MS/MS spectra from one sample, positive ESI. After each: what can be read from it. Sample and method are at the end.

{"spectrum": "F1", "pepmass": 74.0599, "energy": 50, "peaks": {"46.0651": [10, "C2H8N+ (CO lost)"],"56.0494": [92, "C3H6N+ (H2O lost)"],"57.0334": [44, "C3H5O+ (NH3 lost)"],"57.0700": 5,"62.2715": 5,"74.0599": [100, "C3H8NO+ precursor"]}}
Interpretation: Ion C3H8NO+, likely [M+H]+ of C3H7NO; structure open. Elutes at 19.5 min.
Ranked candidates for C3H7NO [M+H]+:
  Aminoacetone, CC(=O)CN, p=0.39
  Propanamide, CCC(N)=O, p=0.09
  2-aminoprop-2-en-1-ol, C=C(N)CO, p=0.03
  something else, p=0.49

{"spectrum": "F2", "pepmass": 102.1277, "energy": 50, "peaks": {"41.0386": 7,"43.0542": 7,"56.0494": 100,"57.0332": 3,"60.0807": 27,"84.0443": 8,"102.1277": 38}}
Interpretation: Ion C6H16N+, likely [M+H]+ of C6H15N; structure open. The spectrum may be mixed. Elutes at 19.5 min.

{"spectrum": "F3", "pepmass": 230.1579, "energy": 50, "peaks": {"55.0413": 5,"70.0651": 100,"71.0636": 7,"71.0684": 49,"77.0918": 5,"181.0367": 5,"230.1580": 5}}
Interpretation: The ion is C11H21N2O3+. The selected precursor is its M+1 isotope peak. Elutes at 19.5 min.

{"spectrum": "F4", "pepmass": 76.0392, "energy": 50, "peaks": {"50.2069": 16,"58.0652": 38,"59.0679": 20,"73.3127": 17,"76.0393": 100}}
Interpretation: Ion formula probably C2H6NO2+. Elutes at 19.6 min.

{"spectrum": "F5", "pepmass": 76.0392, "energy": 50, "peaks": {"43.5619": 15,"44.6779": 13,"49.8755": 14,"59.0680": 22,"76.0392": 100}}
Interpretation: Ion formula probably C2H6NO2+. A better scan would help confirm this. Elutes at 19.5 min.

{"spectrum": "F6", "pepmass": 260.1967, "energy": 50, "peaks": {"70.8345": 15,"84.0808": [100, "C5H10N+ (C7H16N2O3 lost)"],"103.1469": 15,"228.4182": 54}}
Interpretation: Ion C12H26N3O3+, likely [M+H]+ of C12H25N3O3; structure open. Class: Carboxylic acids and derivatives. A better scan would help confirm this. Elutes at 19.6 min.

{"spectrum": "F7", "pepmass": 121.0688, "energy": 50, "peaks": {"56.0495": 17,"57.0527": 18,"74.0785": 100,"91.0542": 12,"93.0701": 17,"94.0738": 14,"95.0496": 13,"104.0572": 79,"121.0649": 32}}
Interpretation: The ion is C4H10NO3+. The selected precursor is its M+1 isotope peak. The spectrum may be mixed. Elutes at 19.5 min.

{"spectrum": "F8", "pepmass": 90.0548, "energy": 50, "peaks": {"44.0494": [100, "C2H6N+ (CH2O2 lost)"],"90.0549": [7, "C3H8NO2+ precursor"]}}
Interpretation: [M+H]+ of C3H7NO2; best candidate, uncertain: Alanine, CC(N)C(=O)O. Elutes at 19.6 min.
Ranked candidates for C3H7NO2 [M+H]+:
  Alanine, CC(N)C(=O)O, p=0.51
  Sarcosine, CNCC(=O)O, p=0.13
  something else, p=0.36

{"spectrum": "F9", "pepmass": 70.0650, "energy": 50, "peaks": {"41.0385": [1, "C3H5+ (CH3N lost)"],"43.0542": [1, "C3H7+ (HCN lost)"],"68.0494": 1,"70.0651": [100, "C4H8N+ precursor"]}}
Interpretation: The ion is C4H8N+. Elutes at 19.6 min.

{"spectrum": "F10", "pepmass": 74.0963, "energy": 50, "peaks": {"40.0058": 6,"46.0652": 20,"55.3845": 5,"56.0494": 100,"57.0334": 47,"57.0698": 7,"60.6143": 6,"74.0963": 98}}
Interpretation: Ion C4H12N+, likely [M+H]+ of C4H11N; structure open. The spectrum may be mixed. Elutes at 19.5 min.

{"spectrum": "F11", "pepmass": 239.1390, "energy": 50, "peaks": {"70.0653": [40, "C4H8N+ (C8H11NO3 lost)"],"75.2764": 15,"98.0601": [100, "C5H8NO+ (C7H11NO2 lost)"],"98.7988": 14,"107.6651": 17,"228.4287": 59}}
Interpretation: The ion is C12H19N2O3+. Elutes at 19.5 min.

{"spectrum": "F12", "pepmass": 72.0807, "energy": 50, "peaks": {"55.0542": [91, "C4H7+ (NH3 lost)"],"57.0572": 11,"72.0807": [100, "C4H10N+ precursor"]}}
Interpretation: The ion is C4H10N+. May be an in-source fragment. Elutes at 19.6 min.

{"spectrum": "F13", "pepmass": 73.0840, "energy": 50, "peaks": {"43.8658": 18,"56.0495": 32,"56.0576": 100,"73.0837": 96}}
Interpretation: The ion is C4H10N+. The selected precursor is its M+1 isotope peak. Elutes at 19.5 min.

{"spectrum": "F14", "pepmass": 114.0549, "energy": 50, "peaks": {"44.0495": [100, "C2H6N+ (C3H2O2 lost)"],"49.0380": 20,"68.0496": [71, "C4H6N+ (CH2O2 lost)"],"69.0698": 32,"114.0552": [55, "C5H8NO2+ precursor"]}}
Interpretation: Ion C5H8NO2+, likely [M+H]+ of C5H7NO2; structure open. The spectrum may be mixed. Elutes at 19.5 min.
Ranked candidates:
  1-Pyrroline-5-carboxylic acid, O=C(O)C1CCC=N1 as [M+H]+, p=0.11
  Acetic acid, 2-(prop-2-ynylamino)-, C#CCNCC(=O)O as [M+H]+, p=0.06
  Propargylglycine, C#CCC(N)C(=O)O as [M+H]+, p=0.06
  4-hydroxyproline, O=C(O)C1CC(O)CN1 as [M+H-H2O]+, p=0.03
  something else, p=0.74

{"spectrum": "F15", "pepmass": 255.1702, "energy": 50, "peaks": {"70.0652": [55, "C4H8N+ (C9H15NO3 lost)"],"72.0803": [38, "C4H10N+ (C9H13NO3 lost)"],"86.0964": [100, "C5H12N+ (C8H11NO3 lost)"],"93.3389": 32,"228.4290": 44}}
Interpretation: Ion formula probably C13H23N2O3+. Elutes at 19.5 min.

{"spectrum": "F16", "pepmass": 203.1389, "precursorCharge": "1+", "energy": 50, "peaks": {"58.0651": [19, "C3H8N+ (C6H11NO3 lost)"],"79.9645": 19,"86.0962": [100, "C5H12N+ (C4H7NO3 lost)"],"112.0757": [23, "C6H10NO+ (C3H9NO2 lost)"],"132.1022": [21, "C6H14NO2+ (C3H5NO lost)"]}}
Interpretation: Ion C9H19N2O3+, likely [M+H]+ of C9H18N2O3; structure open. Elutes at 19.6 min.
Ranked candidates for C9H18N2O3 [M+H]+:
  Ala-Ile, CCC(C)C(NC(=O)C(C)N)C(=O)O, p=0.42
  something else, p=0.58

{"spectrum": "F17", "pepmass": 187.1076, "energy": 50, "peaks": {"45.1980": 13,"48.6118": 15,"51.8731": 17,"57.2863": 14,"63.9942": [17, "C4O+•"],"70.0650": [100, "C4H8N+ (C4H7NO3 lost)"],"73.7627": 15,"118.2590": 15,"139.0859": [14, "C7H11N2O+ (CH4O2 lost)"],"140.3494": 14}}
Interpretation: Ion C8H15N2O3+, likely [M+H]+ of C8H14N2O3; structure open. Elutes at 19.5 min.
Ranked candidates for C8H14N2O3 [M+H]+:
  Alanyl-proline, CC(N)C(=O)N1CCCC1C(=O)O, p=0.35
  Methyl prolylglycinate, COC(=O)CNC(=O)C1CCCN1, p=0.06
  something else, p=0.59

{"spectrum": "F18", "pepmass": 452.3215, "precursorCharge": "1+", "energy": 50, "peaks": {"57.0700": [29, "C4H9+"],"67.9947": 21,"83.0490": [23, "C5H7O+"],"89.0597": [77, "C4H9O2+"],"155.0702": [100, "C8H11O3+"],"157.0856": [29, "C8H13O3+"],"170.1797": 19,"173.0803": [21, "C8H13O4+"],"410.7809": 21}}
Interpretation: [M+NH4]+ of C22H42O8; a weak lead is Bis[2-(2-butoxyethoxy)ethyl] hexandioate, CCCCOCCOCCOC(=O)CCCCC(=O)OCCOCCOCCCC or something close to it. Elutes at 19.6 min.
Ranked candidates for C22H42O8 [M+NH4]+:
  Bis[2-(2-butoxyethoxy)ethyl] hexandioate, CCCCOCCOCCOC(=O)CCCCC(=O)OCCOCCOCCCC, p=0.36
  something else, p=0.64

{"spectrum": "F19", "pepmass": 263.1388, "precursorCharge": "1+", "energy": 50, "peaks": {"56.0495": 4,"70.0651": [100, "C4H8N+ (C10H11NO3 lost)"],"86.0961": [7, "C5H12N+ (C9H7NO3 lost)"]}}
Interpretation: Ion formula probably C14H19N2O3+. Elutes at 19.5 min.

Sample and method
Organism or sample type: Escherichia coli
Acquired on: Thermo Orbitrap Exploris 240
Material: culture supernatant
Strain: clinical isolate
Time: 2 h
Dose: 4x MIC
Project: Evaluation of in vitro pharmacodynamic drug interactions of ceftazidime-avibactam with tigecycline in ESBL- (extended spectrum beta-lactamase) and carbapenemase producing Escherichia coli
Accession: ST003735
